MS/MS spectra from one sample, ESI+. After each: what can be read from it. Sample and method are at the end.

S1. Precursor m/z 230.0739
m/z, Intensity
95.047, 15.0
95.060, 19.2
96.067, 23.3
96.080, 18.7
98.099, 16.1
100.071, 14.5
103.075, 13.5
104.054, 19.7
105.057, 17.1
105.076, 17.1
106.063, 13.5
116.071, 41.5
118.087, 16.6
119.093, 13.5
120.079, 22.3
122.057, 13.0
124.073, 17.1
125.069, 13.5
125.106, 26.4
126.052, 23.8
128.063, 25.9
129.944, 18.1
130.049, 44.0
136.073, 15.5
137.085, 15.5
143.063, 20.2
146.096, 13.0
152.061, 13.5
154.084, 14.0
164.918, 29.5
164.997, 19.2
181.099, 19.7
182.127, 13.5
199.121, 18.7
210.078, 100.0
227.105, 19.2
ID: No annotation. It comes off at 98 s.

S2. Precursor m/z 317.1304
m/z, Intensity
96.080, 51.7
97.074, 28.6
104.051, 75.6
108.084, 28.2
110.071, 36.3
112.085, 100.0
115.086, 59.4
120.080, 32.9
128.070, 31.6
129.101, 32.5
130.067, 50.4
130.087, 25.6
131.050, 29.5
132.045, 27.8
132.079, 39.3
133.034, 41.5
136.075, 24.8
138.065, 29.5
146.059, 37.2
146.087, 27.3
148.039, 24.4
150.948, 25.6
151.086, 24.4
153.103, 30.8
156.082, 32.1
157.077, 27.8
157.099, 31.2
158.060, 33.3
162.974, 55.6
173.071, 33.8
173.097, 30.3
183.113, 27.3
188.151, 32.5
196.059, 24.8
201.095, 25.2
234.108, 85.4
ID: By mass alone: 115.086 C5H11N2O+. It comes off at 206 s.

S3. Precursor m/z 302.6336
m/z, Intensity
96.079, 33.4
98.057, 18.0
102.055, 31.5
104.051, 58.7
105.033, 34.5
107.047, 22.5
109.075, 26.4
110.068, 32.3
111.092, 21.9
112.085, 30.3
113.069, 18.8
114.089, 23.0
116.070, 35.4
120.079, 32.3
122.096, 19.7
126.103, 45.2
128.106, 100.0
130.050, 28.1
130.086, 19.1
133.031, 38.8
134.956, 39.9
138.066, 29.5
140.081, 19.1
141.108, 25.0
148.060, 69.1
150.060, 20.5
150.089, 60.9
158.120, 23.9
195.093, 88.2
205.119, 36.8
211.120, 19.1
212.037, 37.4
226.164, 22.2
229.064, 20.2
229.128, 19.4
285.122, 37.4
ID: By mass alone: 102.055 C4H8NO2+. It comes off at 209 s.

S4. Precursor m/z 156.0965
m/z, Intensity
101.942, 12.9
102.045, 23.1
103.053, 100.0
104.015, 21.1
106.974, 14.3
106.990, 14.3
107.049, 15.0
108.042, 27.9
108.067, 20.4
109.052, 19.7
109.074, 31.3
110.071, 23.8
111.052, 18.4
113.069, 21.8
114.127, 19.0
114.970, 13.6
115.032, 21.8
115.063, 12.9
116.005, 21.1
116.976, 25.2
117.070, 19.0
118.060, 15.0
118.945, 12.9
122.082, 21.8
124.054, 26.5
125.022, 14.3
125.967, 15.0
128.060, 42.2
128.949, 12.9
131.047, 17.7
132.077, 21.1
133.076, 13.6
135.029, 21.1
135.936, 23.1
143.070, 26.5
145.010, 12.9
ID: Not annotated. It comes off at 218 s.

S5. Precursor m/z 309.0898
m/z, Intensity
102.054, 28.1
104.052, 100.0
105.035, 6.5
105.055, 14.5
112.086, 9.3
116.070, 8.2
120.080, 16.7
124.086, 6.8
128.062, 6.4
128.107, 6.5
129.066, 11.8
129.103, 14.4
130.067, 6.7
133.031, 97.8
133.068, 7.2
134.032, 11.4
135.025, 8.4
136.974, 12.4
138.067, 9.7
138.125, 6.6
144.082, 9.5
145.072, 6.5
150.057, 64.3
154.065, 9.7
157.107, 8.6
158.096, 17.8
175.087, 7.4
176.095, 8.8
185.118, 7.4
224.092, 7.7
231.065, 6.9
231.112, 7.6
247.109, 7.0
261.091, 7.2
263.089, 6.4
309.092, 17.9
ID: By mass alone: 129.103 C6H13N2O+, 116.070 C5H10NO2+, 102.054 C4H8NO2+. Formula candidates: C14H17N2O4S+ (score 0.19, explains 93%). It comes off at 227 s.

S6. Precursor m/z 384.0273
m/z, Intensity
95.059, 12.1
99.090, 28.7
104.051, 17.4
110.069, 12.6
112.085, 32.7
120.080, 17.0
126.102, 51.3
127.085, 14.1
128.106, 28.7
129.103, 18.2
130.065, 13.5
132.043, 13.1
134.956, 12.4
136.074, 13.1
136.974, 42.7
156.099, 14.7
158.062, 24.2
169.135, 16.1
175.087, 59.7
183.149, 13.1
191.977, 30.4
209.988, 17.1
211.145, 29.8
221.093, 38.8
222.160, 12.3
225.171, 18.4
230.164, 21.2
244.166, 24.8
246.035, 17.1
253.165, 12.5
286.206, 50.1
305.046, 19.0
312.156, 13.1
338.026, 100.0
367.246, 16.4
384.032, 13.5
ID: The ion is C14H14N3O6S2+. This scan alone may not settle the call. It comes off at 235 s.

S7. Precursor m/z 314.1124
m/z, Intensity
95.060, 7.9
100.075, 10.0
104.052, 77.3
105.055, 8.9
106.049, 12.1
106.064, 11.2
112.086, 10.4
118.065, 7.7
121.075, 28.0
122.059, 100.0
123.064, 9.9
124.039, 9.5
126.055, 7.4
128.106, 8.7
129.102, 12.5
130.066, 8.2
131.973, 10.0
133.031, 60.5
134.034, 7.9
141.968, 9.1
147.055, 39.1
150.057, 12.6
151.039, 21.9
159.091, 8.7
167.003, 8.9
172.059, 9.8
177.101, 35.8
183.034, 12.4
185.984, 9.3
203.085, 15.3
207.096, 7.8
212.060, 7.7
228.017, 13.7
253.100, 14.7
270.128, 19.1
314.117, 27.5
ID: By mass alone: 106.049 C3H8NO3+. It comes off at 247 s.

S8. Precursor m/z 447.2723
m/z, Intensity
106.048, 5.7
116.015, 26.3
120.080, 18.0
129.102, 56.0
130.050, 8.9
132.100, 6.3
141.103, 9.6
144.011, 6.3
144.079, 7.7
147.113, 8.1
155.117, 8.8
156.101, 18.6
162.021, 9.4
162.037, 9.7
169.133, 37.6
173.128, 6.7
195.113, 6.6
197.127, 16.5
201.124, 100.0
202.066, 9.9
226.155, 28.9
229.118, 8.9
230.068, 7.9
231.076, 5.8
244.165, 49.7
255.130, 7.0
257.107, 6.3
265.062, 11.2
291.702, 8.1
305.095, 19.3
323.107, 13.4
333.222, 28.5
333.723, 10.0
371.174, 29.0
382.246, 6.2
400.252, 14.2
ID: By mass alone: 141.103 C7H13N2O+, 106.048 C3H8NO3+. It comes off at 248 s.

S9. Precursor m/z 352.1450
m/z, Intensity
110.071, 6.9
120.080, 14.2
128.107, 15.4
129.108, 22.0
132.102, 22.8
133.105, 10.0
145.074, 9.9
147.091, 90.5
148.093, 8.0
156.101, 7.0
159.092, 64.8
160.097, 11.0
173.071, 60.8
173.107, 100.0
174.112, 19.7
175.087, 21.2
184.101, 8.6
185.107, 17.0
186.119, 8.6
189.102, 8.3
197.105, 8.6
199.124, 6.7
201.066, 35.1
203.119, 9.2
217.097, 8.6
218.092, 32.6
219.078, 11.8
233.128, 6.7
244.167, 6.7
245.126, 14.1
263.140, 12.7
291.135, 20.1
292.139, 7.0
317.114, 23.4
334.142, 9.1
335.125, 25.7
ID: [M+H]+ of C16H21N3O6; best candidate, uncertain: Cc1cc2nc(C(N)=O)c(=O)n(CC(O)C(O)C(O)CO)c2cc1C. (p = 0.60). It comes off at 249 s.
Assigned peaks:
110.071 C5H8N3+
120.080 C8H10N+
128.107 C7H14NO+
132.102 C6H14NO2+
145.074 C9H9N2+
147.091 C9H11N2+
156.101 C8H14NO2+
159.092 C10H11N2+
173.071 C10H9N2O+
173.107 C11H13N2+
175.087 C10H11N2O+
185.107 C12H13N2+
189.102 C11H13N2O+
197.105 C13H13N2+
199.124 C13H15N2+
201.066 C11H9N2O2+
217.097 C12H13N2O2+
218.092 C11H12N3O2+
233.128 C13H17N2O2+
245.126 C14H17N2O2+
263.140 C14H19N2O3+
291.135 C15H19N2O4+
317.114 C16H17N2O5+
334.142 C16H20N3O5+
335.125 C16H19N2O6+
Structure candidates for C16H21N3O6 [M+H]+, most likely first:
0.60 Cc1cc2nc(C(N)=O)c(=O)n(CC(O)C(O)C(O)CO)c2cc1C
0.08 Cc1ccc2nc(C(N)=O)c(=O)n(CC(O)C(O)C(O)CO)c2c1C
0.32 not listed

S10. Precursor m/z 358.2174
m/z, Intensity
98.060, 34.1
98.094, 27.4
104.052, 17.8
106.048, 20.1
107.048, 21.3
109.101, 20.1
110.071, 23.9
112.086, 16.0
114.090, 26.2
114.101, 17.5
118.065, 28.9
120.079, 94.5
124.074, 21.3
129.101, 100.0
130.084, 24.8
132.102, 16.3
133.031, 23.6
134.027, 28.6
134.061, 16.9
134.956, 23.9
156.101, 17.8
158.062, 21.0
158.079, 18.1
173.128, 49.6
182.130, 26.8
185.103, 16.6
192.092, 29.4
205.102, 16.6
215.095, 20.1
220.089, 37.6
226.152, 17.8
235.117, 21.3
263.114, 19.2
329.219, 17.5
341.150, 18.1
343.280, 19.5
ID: By mass alone: 109.101 C8H13+, 106.048 C3H8NO3+, 98.094 C6H12N+. It comes off at 255 s.

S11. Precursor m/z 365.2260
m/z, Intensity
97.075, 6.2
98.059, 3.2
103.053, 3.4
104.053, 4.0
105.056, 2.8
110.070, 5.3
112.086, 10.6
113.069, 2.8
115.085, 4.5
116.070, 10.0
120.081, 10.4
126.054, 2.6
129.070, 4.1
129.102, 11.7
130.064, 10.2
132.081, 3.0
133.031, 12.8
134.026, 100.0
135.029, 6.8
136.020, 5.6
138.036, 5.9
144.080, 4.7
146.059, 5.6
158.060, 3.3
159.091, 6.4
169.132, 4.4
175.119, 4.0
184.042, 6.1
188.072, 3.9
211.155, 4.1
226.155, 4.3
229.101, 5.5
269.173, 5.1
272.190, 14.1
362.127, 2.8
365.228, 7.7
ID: By mass alone: 120.081 C8H10N+, 116.070 C5H10NO2+. It comes off at 265 s.

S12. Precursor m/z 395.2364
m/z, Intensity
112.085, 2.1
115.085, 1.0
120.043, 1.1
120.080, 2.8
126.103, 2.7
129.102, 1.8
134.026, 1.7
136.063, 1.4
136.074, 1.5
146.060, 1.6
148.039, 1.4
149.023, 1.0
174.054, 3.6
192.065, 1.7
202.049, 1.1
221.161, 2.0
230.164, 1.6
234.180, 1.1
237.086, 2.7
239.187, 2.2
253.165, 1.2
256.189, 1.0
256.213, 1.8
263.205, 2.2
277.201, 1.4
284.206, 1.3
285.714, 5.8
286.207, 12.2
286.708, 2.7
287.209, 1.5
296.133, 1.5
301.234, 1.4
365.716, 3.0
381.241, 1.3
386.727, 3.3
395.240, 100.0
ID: By mass alone: 115.085 C5H11N2O+. It comes off at 267 s.

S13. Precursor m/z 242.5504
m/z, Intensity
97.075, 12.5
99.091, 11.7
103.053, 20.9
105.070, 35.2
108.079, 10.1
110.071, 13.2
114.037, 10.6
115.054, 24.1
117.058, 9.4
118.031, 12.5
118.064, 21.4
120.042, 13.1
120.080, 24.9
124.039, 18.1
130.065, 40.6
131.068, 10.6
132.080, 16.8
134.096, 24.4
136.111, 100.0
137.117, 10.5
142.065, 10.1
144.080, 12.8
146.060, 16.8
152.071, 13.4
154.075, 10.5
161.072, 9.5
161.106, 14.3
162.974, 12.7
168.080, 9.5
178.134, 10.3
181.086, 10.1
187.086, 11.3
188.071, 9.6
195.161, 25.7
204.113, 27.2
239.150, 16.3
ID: No annotation. It comes off at 270 s.

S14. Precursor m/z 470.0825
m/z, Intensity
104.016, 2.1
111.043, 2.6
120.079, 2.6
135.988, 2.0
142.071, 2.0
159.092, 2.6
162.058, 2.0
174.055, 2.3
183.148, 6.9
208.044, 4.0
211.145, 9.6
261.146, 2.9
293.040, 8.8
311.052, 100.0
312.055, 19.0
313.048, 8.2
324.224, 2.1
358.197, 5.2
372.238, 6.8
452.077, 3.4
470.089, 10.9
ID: Ion C19H24N3O5S3+, likely [M+H]+ of C19H23N3O5S3; structure open. Class: Carboxylic acids and derivatives. (p = 0.86). It comes off at 271 s.
Assigned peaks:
183.148 C10H19N2O+
470.089 C19H24N3O5S3+ precursor
Structure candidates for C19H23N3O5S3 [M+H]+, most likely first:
0.15 CC1(C(=O)O)CSC(CC(O)C2CSC(C3CS(=O)C(c4ccccc4O)=N3)N2)=N1 (in silico)
0.03 CC1(C(=O)O)CSC(CC(O)C2CSC(C3CSC(c4c(O)cccc4O)=N3)N2)=N1 (in silico)
0.82 not listed

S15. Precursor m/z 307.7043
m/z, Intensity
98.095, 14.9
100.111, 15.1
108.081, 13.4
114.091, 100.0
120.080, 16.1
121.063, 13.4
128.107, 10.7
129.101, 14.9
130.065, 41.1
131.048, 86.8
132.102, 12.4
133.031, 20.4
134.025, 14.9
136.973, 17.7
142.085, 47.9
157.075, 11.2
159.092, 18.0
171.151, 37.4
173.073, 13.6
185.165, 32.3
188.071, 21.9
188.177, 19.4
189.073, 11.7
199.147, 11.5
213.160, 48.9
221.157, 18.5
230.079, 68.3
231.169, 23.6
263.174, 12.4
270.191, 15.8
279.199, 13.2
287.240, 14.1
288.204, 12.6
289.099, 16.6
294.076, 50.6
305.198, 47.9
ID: By mass alone: 100.111 C6H14N+, 98.095 C6H12N+. It comes off at 275 s.

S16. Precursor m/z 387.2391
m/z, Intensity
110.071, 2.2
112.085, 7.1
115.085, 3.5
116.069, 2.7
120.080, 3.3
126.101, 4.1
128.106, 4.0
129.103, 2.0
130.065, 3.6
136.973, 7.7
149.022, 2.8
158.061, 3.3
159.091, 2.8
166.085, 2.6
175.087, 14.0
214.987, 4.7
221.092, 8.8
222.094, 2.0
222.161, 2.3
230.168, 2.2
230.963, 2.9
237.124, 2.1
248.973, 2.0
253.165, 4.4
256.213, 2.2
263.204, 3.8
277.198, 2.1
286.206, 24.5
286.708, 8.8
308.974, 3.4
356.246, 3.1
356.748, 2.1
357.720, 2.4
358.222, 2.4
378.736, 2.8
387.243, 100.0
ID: By mass alone: 116.069 C5H10NO2+, 115.085 C5H11N2O+. It comes off at 276 s.

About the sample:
Organism or sample type: Photorhabdus or Xenorhabdus
Acquired on: impact
Preparation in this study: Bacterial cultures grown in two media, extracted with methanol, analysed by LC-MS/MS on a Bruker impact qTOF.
Study design: A screen of 114 Photorhabdus and Xenorhabdus strains from Thailand, each extracted with methanol after growth in two different media. The aim is to profile the secondary metabolites of the strains.
This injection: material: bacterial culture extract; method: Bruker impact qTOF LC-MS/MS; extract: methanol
Dataset: PhotoXeno Thai screen
Tags: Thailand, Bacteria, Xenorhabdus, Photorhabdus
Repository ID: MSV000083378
